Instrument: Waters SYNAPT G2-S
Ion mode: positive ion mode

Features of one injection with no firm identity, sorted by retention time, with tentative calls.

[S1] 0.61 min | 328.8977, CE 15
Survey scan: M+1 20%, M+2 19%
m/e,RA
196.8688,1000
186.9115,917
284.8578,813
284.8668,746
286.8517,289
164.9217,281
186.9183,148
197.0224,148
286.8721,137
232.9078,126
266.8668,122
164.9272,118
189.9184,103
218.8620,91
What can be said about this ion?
Losses from the precursor: C3H6 to 286.8517. Formula: undetermined. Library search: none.

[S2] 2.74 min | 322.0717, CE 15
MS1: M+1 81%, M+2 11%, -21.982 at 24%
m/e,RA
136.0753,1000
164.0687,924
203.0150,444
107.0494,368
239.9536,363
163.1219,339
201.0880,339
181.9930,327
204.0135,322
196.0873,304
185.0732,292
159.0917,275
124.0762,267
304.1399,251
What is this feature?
Formula: undetermined. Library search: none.

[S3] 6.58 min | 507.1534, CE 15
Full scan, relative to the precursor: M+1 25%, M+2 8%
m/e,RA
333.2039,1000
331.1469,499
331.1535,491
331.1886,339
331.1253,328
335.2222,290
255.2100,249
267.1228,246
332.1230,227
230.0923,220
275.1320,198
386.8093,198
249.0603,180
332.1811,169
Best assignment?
Formula candidates: C21H33O10P2+ (92% of fragment height). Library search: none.

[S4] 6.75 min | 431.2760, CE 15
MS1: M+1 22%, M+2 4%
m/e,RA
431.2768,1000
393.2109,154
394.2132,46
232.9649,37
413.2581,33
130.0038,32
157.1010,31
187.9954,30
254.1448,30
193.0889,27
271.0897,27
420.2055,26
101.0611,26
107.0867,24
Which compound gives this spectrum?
Low-mass fragments fit 107.0867 C8H11+, 101.0611 C5H9O2+. Formula: undetermined. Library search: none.
